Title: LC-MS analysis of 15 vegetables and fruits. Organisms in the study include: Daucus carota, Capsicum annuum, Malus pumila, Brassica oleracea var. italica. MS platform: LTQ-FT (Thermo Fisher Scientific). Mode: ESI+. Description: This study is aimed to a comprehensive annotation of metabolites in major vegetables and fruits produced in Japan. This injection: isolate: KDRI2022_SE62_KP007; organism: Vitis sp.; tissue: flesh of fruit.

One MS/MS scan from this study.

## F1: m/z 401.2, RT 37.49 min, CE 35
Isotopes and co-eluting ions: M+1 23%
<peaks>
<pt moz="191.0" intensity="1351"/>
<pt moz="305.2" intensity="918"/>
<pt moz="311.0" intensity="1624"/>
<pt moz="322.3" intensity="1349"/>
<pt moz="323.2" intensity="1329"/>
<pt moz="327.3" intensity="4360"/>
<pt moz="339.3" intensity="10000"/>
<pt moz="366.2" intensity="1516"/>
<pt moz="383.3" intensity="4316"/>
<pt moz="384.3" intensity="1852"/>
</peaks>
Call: Best ion formula, uncertain: C18H33N4O6+. The call may need more than this one scan.
